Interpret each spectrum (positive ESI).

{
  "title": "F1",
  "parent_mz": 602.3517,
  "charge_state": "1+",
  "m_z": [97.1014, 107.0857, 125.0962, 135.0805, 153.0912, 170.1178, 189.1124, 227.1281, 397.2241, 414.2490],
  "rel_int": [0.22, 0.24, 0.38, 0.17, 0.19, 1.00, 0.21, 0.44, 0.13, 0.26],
  "annotation": ["C7H13+", "C8H11+", "C8H13O+", "C9H11O+", "C9H13O2+", "C9H16NO2+", "C9H17O4+", "C12H19O4+", "C21H33O7+", "C21H36NO7+"]
}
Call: Best ion formula, uncertain: C30H52NO11+. (p = 0.67). Eluted at 294 s.

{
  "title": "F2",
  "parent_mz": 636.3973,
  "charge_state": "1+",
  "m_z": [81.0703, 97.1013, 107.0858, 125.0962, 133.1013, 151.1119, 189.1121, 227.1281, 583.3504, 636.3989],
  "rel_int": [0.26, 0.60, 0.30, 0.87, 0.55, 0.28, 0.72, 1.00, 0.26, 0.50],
  "annotation": ["C6H9+", "C7H13+", "C8H11+", "C8H13O+", "C10H13+", "C10H15O+", "C9H17O4+", "C12H19O4+", "C31H51O10+ (2 H2O + NH3 lost)", "C31H58NO12+ (precursor)"]
}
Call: Best ion formula, uncertain: C31H58NO12+. Eluted at 297 s.

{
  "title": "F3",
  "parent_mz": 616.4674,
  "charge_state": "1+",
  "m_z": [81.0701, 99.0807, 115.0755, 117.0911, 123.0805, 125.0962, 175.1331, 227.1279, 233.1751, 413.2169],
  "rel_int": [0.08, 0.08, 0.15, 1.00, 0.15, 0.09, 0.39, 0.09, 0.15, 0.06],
  "annotation": ["C6H9+", "C6H11O+", "C6H11O2+", "C6H13O2+", "C8H11O+", "C8H13O+", "C9H19O3+", "C12H19O4+", "C12H25O4+", ""]
}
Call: Tentatively PPG (10), CC(O)COC(C)COC(C)COC(C)COC(C)COC(C)COC(C)COC(C)COC(C)COC(C)CO (C30H62O11, [M+NH4]+). (p = 0.68). Eluted at 298 s.
Chance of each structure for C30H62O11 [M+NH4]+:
PPG (10), CC(O)COC(C)COC(C)COC(C)COC(C)COC(C)COC(C)COC(C)COC(C)COC(C)CO (0.68)
CC(O)COC(C)COC(C)COC(C)COC(C)COCC(C)OCC(C)OCC(C)OCC(C)OCC(C)O (0.07)
other (0.25)

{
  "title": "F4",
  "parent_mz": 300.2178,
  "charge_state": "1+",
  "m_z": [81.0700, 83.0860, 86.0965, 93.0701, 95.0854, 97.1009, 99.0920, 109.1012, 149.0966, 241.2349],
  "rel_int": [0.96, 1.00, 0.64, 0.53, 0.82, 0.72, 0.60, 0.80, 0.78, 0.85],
  "annotation": ["C6H9+", "C6H11+", "C5H12N+", "C7H9+", "C7H11+", "C7H13+", "", "C8H13+", "C10H13O+", ""]
}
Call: Best ion formula, uncertain: C16H30NO4+. (p = 0.63). Eluted at 298 s.

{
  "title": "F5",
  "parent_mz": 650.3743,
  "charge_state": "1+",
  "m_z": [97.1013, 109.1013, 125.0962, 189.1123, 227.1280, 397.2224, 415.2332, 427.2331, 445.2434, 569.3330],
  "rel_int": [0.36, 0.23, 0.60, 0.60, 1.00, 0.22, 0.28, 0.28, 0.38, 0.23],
  "annotation": ["C7H13+", "C8H13+", "C8H13O+", "C9H17O4+", "C12H19O4+", "C21H33O7+", "C21H35O8+", "C22H35O8+", "C22H37O9+", "C30H49O10+ (CH7NO3 lost)"]
}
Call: Best ion formula, uncertain: C31H56NO13+. Eluted at 298 s.

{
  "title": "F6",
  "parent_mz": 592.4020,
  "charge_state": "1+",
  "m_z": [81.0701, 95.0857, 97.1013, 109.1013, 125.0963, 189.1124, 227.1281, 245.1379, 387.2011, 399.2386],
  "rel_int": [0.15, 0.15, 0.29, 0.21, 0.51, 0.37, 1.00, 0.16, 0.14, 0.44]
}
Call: By mass alone: 125.0963 C8H13O+, 109.1013 C8H13+, 97.1013 C7H13+, 95.0857 C7H11+, 81.0701 C6H9+. Eluted at 295 s.

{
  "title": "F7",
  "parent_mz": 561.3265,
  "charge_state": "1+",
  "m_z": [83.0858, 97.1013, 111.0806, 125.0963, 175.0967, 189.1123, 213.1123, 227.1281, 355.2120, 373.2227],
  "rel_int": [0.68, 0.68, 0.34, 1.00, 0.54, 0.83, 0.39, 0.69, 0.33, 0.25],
  "annotation": ["C6H11+", "C7H13+", "C7H11O+", "C8H13O+", "C8H15O4+", "C9H17O4+", "C11H17O4+", "C12H19O4+", "C19H31O6+", "C19H33O7+"]
}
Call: Best ion formula, uncertain: C28H49O11+. Eluted at 296 s.

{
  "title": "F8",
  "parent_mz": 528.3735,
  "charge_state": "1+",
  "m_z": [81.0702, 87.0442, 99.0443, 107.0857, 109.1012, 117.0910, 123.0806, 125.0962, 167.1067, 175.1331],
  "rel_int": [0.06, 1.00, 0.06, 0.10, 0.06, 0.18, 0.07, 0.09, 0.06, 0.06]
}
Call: By mass alone: 125.0962 C8H13O+, 123.0806 C8H11O+, 117.0910 C6H13O2+, 109.1012 C8H13+, 107.0857 C8H11+, 99.0443 C5H7O2+, 87.0442 C4H7O2+, 81.0702 C6H9+. Tentative formulas, best first: C29H54NO5S+, score 0.26; C25H54NO10+, score 0.10. Eluted at 299 s.

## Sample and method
Study organism: Homo sapiens
Mass spectrometer: Q Exactive
Setting: house
Material: surface swab
Extract: ethanol
Title: Homechem LCMS data
